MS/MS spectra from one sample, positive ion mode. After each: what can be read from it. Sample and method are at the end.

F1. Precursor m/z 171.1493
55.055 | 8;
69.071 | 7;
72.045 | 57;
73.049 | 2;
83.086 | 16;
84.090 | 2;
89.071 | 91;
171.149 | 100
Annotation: Likely formula C9H18N2O ([M+H]+, ion C9H19N2O+). (p = 0.89). Retention 0.1 min.
Peak assignments: m/z 55.055 C4H7+; m/z 69.071 C5H9+; m/z 72.045 C3H6NO+; m/z 83.086 C6H11+; m/z 89.071 C3H9N2O+; m/z 171.149 C9H19N2O+ (precursor)
Possible structures for C9H18N2O [M+H]+ (probability): 3-Cyclohexyl-1,1-dimethylurea, CN(C)C(=O)NC1CCCCC1: 17%; none of these: 83%

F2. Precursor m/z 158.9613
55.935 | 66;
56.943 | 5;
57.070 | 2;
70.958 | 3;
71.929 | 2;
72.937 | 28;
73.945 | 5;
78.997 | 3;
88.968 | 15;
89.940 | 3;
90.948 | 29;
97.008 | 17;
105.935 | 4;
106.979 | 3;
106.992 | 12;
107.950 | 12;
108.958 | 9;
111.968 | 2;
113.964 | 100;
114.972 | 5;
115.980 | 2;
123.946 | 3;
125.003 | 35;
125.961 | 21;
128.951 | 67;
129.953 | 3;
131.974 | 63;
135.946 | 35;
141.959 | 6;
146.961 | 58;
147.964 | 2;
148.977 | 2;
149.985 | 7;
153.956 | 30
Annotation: Reads as inorganic or metal-containing ion. (p = 0.80). Retention 0.1 min.

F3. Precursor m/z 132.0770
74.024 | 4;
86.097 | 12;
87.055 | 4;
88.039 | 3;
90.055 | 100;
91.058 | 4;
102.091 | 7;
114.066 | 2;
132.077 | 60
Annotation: [M+H]+ of C4H9N3O2, probably Creatine, CN(CC(=O)O)C(=N)N. (p = 0.89). Retention 0.3 min.
Peak assignments: m/z 90.055 C3H8NO2+; m/z 132.077 C4H10N3O2+ (precursor)
Possible structures for C4H9N3O2 [M+H]+ (probability): Creatine, CN(CC(=O)O)C(=N)N: 89%; none of these: 11%

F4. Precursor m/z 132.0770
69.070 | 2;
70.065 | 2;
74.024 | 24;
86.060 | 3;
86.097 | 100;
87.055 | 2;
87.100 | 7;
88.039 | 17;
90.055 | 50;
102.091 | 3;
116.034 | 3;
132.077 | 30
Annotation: Ion formula C4H10N3O2+; adduct and structure open. Retention 0.5 min.

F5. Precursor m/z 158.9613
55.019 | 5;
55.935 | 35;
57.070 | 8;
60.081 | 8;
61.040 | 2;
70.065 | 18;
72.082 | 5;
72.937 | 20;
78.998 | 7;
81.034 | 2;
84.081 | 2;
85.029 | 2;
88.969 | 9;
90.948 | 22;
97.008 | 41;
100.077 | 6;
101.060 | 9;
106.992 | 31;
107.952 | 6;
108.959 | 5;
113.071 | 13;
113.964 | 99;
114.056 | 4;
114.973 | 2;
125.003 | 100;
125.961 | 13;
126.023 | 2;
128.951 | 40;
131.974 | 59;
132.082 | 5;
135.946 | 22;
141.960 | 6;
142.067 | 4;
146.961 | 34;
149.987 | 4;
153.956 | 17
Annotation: Reads as inorganic or metal-containing ion. (p = 0.80). Retention 0.6 min.

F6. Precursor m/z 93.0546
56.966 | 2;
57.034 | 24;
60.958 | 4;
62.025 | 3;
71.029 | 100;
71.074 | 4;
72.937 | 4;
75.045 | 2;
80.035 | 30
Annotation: Ion formula C3H9O3+; adduct and structure open. Much of the strong signal is not assigned to this ion. Retention 0.7 min.

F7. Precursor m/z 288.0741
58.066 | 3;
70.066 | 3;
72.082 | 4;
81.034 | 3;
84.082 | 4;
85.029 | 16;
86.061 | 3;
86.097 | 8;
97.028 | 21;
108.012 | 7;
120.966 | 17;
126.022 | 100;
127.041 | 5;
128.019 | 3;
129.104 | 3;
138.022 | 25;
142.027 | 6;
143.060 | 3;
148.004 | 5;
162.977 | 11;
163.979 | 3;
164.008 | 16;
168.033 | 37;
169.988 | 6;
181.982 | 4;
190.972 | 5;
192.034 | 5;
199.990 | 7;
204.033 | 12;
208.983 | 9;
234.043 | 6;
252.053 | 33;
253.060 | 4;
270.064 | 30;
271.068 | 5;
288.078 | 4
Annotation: Likely formula C8H17NO8S ([M+H]+, ion C8H18NO8S+). This scan alone may not settle the call. (p = 0.85). Retention 0.7 min.
Peak assignments: m/z 85.029 C4H5O2+; m/z 86.097 C5H12N+; m/z 97.028 C5H5O2+; m/z 108.012 C2H6NO2S+; m/z 126.022 C2H8NO3S+; m/z 138.022 C3H8NO3S+; m/z 168.033 C4H10NO4S+; m/z 204.033 C7H10NO4S+; m/z 234.043 C8H12NO5S+; m/z 252.053 C8H14NO6S+; m/z 270.064 C8H16NO7S+; m/z 288.078 C8H18NO8S+ (precursor)
Possible structures for C8H17NO8S [M+H]+ (probability): O=C(CNCCS(=O)(=O)O)C(O)C(O)C(O)CO: 19%; O=CC(NCCS(=O)(=O)O)C(O)C(O)C(O)CO (in silico): 10%; none of these: 71%

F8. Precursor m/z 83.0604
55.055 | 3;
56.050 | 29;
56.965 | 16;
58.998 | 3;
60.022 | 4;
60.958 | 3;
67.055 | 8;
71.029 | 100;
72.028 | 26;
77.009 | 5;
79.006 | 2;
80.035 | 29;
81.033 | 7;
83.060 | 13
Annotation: Ion formula C4H7N2+; adduct and structure open. May be an in-source fragment. Much of the strong signal is not assigned to this ion. Retention 0.7 min.

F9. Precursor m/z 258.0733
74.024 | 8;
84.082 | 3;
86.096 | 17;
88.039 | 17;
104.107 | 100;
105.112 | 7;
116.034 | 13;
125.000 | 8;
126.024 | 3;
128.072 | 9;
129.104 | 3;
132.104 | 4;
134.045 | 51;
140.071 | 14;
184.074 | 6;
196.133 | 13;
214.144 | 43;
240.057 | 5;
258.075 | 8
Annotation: Tentatively pantothenic acid, CC(C)(CO)C(O)C(=O)NCCC(=O)O or a related isomer (C9H17NO5, [M+K]+). Another ion of the same compound would help confirm this. (p = 0.58). Retention 0.7 min.
Peak assignments: m/z 74.024 C2H4NO2+; m/z 86.096 C5H12N+; m/z 88.039 C3H6NO2+; m/z 104.107 C5H14NO+; m/z 116.034 C4H6NO3+; m/z 125.000 C4H6KO2+; m/z 134.045 C4H8NO4+; m/z 140.071 C7H10NO2+; m/z 184.074 C7H15KNO2+; m/z 258.075 C9H17KNO5+ (precursor)

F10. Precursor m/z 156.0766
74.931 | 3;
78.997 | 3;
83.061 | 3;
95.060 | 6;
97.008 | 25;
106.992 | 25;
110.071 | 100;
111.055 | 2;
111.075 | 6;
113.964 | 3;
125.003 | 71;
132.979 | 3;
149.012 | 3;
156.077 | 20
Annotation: Best structure, with high confidence: histidine, NC(Cc1c[nH]cn1)C(=O)O (C6H9N3O2, [M+H]+). Much of the strong signal is not assigned to this ion. Retention 0.8 min.

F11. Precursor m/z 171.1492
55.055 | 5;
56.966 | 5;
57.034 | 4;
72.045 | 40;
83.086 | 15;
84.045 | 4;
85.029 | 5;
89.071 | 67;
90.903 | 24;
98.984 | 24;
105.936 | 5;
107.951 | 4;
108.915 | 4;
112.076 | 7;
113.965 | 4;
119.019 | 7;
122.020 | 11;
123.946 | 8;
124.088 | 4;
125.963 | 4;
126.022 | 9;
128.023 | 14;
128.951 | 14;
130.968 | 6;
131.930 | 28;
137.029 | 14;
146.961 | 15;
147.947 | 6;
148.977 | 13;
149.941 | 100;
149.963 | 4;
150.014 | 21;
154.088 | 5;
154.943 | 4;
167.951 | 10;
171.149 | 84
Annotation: Tentative composition C9H19N2O+. Much of the strong signal is not assigned to this ion. Retention 0.8 min.

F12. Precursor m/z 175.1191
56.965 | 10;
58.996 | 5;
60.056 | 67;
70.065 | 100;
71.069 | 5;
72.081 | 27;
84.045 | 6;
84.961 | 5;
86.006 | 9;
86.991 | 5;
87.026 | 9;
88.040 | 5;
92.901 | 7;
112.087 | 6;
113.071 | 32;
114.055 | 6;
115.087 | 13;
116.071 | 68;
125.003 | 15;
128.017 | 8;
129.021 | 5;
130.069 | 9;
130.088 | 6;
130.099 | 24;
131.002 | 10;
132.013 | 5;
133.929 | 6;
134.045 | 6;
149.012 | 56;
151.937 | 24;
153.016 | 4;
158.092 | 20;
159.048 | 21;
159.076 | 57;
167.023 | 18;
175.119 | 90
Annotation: [M+H]+ of C6H14N4O2; best candidate, uncertain: Arginine, NC(N)=NCCCC(N)C(=O)O. This scan alone may not settle the call. (p = 0.54). Retention 0.8 min.
Peak assignments: m/z 70.065 C4H8N+; m/z 72.081 C4H10N+; m/z 84.045 C4H6NO+; m/z 88.040 C3H6NO2+; m/z 112.087 C5H10N3+; m/z 113.071 C5H9N2O+; m/z 114.055 C5H8NO2+; m/z 115.087 C5H11N2O+; m/z 116.071 C5H10NO2+; m/z 158.092 C6H12N3O2+; m/z 175.119 C6H15N4O2+ (precursor)
Possible structures for C6H14N4O2 [M+H]+ (probability): Arginine, NC(N)=NCCCC(N)C(=O)O: 54%; none of these: 46%

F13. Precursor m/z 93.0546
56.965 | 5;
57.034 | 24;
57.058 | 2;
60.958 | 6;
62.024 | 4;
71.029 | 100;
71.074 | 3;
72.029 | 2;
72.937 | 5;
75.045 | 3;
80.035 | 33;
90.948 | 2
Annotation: Ion formula C3H9O3+; adduct and structure open. Much of the strong signal is not assigned to this ion. Retention 0.8 min.

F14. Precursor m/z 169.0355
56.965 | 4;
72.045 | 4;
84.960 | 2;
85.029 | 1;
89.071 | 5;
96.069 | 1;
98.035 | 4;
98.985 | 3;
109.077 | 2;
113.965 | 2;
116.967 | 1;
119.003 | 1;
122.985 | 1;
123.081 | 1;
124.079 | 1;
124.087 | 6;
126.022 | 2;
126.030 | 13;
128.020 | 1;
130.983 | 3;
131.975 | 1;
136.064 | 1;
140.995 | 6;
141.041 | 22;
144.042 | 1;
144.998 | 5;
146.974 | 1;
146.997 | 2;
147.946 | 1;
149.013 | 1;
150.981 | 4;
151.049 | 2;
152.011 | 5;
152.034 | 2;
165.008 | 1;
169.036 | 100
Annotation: [M+H]+ of C5H4N4O3; best candidate, uncertain: Uric acid, O=c1[nH]c(=O)c2[nH]c(O)nc2[nH]1. Retention 0.9 min.

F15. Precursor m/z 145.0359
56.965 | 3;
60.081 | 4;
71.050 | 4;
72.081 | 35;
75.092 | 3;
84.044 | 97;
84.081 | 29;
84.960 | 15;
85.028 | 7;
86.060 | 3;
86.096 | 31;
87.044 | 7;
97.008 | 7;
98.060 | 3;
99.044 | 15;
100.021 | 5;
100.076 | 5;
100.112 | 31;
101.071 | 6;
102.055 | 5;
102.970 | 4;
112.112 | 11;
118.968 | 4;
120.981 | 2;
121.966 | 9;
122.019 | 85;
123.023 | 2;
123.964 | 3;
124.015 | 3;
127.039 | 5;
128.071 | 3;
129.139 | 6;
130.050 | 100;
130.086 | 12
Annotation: Fragments with one fitting formula: 87.044 C4H7O2+, 85.028 C4H5O2+, 84.044 C4H6NO+. Often a marker: 84.044 (glutamate or glutamine fragment); isomers are possible. Retention 0.9 min.

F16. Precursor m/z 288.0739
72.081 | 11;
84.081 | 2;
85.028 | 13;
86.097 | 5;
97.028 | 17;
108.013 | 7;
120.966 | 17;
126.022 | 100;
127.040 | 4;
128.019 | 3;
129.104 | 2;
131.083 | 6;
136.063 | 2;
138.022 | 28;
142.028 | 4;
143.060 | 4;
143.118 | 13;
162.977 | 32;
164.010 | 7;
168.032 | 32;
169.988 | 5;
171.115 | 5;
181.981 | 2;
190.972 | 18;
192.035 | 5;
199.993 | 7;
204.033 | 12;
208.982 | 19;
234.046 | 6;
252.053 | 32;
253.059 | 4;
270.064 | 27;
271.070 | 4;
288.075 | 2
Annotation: Likely formula C8H17NO8S ([M+H]+, ion C8H18NO8S+). This scan alone may not settle the call. (p = 0.86). Retention 0.9 min.
Peak assignments: m/z 72.081 C4H10N+; m/z 85.028 C4H5O2+; m/z 86.097 C5H12N+; m/z 97.028 C5H5O2+; m/z 108.013 C2H6NO2S+; m/z 126.022 C2H8NO3S+; m/z 138.022 C3H8NO3S+; m/z 168.032 C4H10NO4S+; m/z 204.033 C7H10NO4S+; m/z 252.053 C8H14NO6S+; m/z 270.064 C8H16NO7S+; m/z 288.075 C8H18NO8S+ (precursor)
Possible structures for C8H17NO8S [M+H]+ (probability): O=C(CNCCS(=O)(=O)O)C(O)C(O)C(O)CO: 19%; O=CC(NCCS(=O)(=O)O)C(O)C(O)C(O)CO (in silico): 10%; none of these: 71%

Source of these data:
Species: Mus musculus
MS platform: Q-Exactive
Preparation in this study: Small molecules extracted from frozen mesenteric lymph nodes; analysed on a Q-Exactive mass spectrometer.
Time: 6 weeks
Material: mesenteric lymph node
Treatment: room air control
Latitude and longitude as deposited: 32.84 N, 117.26 W
Medium: high-fat diet
Genotype: LDLR knockout
Dataset: Mouse Mesenteric Lymph Node Metabolites
Accession: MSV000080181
